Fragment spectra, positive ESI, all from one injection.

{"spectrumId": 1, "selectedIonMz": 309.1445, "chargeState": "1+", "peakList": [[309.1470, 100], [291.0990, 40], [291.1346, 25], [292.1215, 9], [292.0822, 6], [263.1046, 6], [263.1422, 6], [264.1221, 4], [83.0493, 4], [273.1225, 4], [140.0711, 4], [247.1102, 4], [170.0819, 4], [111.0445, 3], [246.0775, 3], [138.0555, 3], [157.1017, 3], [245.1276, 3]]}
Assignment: Losses from the precursor: H2O to 291.1346, CH3NO to 264.1221. Low-mass fragments fit 170.0819 C8H12NO3+, 157.1017 C12H13+, 140.0711 C7H10NO2+, 138.0555 C7H8NO2+, 111.0445 C6H7O2+, 83.0493 C5H7O+. No confident formula. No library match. Retention time: 1.8 min.

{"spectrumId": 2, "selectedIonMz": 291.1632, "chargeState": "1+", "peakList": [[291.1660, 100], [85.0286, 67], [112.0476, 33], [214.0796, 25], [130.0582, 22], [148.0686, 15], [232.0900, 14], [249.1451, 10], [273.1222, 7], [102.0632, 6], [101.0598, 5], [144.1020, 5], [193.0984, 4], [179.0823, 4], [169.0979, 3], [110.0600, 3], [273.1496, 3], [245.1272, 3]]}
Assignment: Best ion formula, uncertain: C13H24NO6+. The selected precursor is its M+1 isotope peak. Retention time: 1.7 min.

{"spectrumId": 3, "selectedIonMz": 265.1185, "chargeState": "1+", "peakList": [[265.1196, 100, "C13H17N2O4+ (precursor)"], [247.1086, 24, "C13H15N2O3+ (H2O lost)"], [247.1439, 8], [229.0984, 7, "C13H13N2O2+ (2 H2O lost)"], [174.0788, 4, "C10H10N2O+•"], [219.1143, 3], [188.0921, 3, "C8H14NO4+ (C5H3N lost)"], [170.0807, 3, "C8H12NO3+ (C5H5NO lost)"], [248.0913, 3, "C13H14NO4+ (NH3 lost)"], [111.0442, 3, "C6H7O2+"], [175.0871, 3, "C10H11N2O+ (C3H6O3 lost)"], [159.1171, 3, "C12H15+"], [248.1286, 2], [221.1296, 2, "C12H17N2O2+ (CO2 lost)"], [156.0657, 2, "C7H10NO3+"], [99.0442, 2, "C5H7O2+"], [107.0859, 2, "C8H11+"], [163.0753, 2, "C10H11O2+"]]}
Assignment: Composition C13H17N2O4+; not identified further. A better scan would help confirm this. (p = 0.93). Retention time: 1.7 min.

{"spectrumId": 4, "selectedIonMz": 325.1395, "chargeState": "1+", "peakList": [[325.1404, 100, "C15H21N2O6+ (precursor)"], [307.1292, 42, "C15H19N2O5+ (H2O lost)"], [308.1156, 13], [289.1179, 13, "C15H17N2O4+ (2 H2O lost)"], [307.0927, 12], [140.0708, 8, "C7H10NO2+"], [279.1338, 8, "C14H19N2O4+ (CH2O2 lost)"], [262.1069, 6, "C14H16NO4+ (CH5NO2 lost)"], [261.1211, 6], [168.0657, 6, "C8H10NO3+"], [290.1036, 5, "C15H16NO5+ (H2O + NH3 lost)"], [280.1205, 5], [263.1044, 5], [173.0962, 5, "C12H13O+"], [279.0956, 5], [124.0761, 5, "C7H10NO+"], [110.0600, 4, "C6H8NO+"], [263.1390, 4, "C14H19N2O3+ (CH2O3 lost)"]]}
Assignment: Ion C15H21N2O6+, likely [M+H]+ of C15H20N2O6; structure open. (p = 0.86). Retention time: 1.7 min.

{"spectrumId": 5, "selectedIonMz": 386.1449, "chargeState": "1+", "peakList": [[351.1096, 100], [155.0341, 85, "C7H7O4+"], [369.1198, 84, "C17H21O9+ (NH3 lost)"], [85.0286, 82, "C4H5O2+"], [333.0979, 76, "C17H17O7+ (2 H2O + NH3 lost)"], [99.0442, 75, "C5H7O2+"], [305.1033, 61, "C16H17O6+ (CH7NO3 lost)"], [87.0443, 61, "C4H7O2+"], [111.0443, 54, "C6H7O2+"], [323.1158, 43], [127.0390, 43, "C6H7O3+"], [351.0724, 41], [287.0922, 40, "C16H15O5+ (CH9NO4 lost)"], [83.0492, 36, "C5H7O+"], [173.0445, 31, "C7H9O5+"], [159.0656, 31, "C7H11O4+"], [143.0699, 31, "C7H11O3+"], [259.0968, 30, "C15H15O4+"]]}
Assignment: Composition C17H24NO9+; not identified further. (p = 1.00). Retention time: 1.8 min.

{"spectrumId": 6, "selectedIonMz": 268.1546, "chargeState": "1+", "peakList": [[268.1548, 100, "C14H22NO4+ (precursor)"], [250.1079, 12], [141.0547, 5, "C7H9O3+"], [250.1444, 4, "C14H20NO3+ (H2O lost)"], [194.1178, 3, "C11H16NO2+ (C3H6O2 lost)"], [250.0697, 3], [204.1016, 3, "C12H14NO2+ (C2H8O2 lost)"], [222.1486, 2, "C13H20NO2+ (CH2O2 lost)"], [222.1127, 2, "C12H16NO3+ (C2H6O lost)"], [232.0969, 2], [201.0767, 2], [99.0442, 2, "C5H7O2+"], [127.0392, 2, "C6H7O3+"], [224.1192, 1], [111.0443, 1, "C6H7O2+"], [208.1318, 1], [176.1067, 1, "C11H14NO+ (C3H8O3 lost)"], [208.0961, 1, "C11H14NO3+ (C3H8O lost)"]]}
Assignment: Ion C14H22NO4+, likely [M+H]+ of C14H21NO4; structure open. (p = 0.79). Retention time: 1.8 min.

{"spectrumId": 7, "selectedIonMz": 173.0745, "chargeState": "1+", "peakList": [[173.0744, 100, "C7H13N2OS+ (precursor)"], [145.0430, 62, "C5H9N2OS+ (C2H4 lost)"], [117.0117, 17, "C3H5N2OS+ (C4H8 lost)"]]}
Assignment: Ion C7H13N2OS+, likely [M+H]+ of C7H12N2OS; structure open. (p = 0.95). Retention time: 1.7 min.

{"spectrumId": 8, "selectedIonMz": 353.1343, "chargeState": "1+", "peakList": [[353.1347, 100, "C16H21N2O7+ (precursor)"], [335.1246, 58, "C16H19N2O6+ (H2O lost)"], [336.1116, 25], [317.1118, 18], [307.1295, 16, "C15H19N2O5+ (CH2O2 lost)"], [335.1603, 14], [289.1164, 13, "C12H19NO7+•"], [335.0851, 12], [293.1115, 11], [336.1530, 10], [99.0443, 10, "C5H7O2+"], [291.1336, 9, "C15H19N2O4+ (CH2O3 lost)"], [308.1146, 9, "C15H18NO6+ (CH3NO lost)"], [318.1002, 9], [124.0760, 8, "C7H10NO+"], [246.1131, 7, "C14H16NO3+"], [290.1037, 7, "C15H16NO5+ (CH5NO2 lost)"], [111.0442, 7, "C6H7O2+"]]}
Assignment: Best ion formula, uncertain: C16H21N2O7+. (p = 0.60). Retention time: 1.9 min.

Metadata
Source given for the study: environmental samples
MS platform: Q Exactive
Study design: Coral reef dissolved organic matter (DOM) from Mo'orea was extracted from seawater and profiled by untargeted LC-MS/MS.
Setting: coral reef, Mo'orea
Method: Q Exactive LC-MS/MS, PPL extract
Material: seawater DOM (PPL extract)
Data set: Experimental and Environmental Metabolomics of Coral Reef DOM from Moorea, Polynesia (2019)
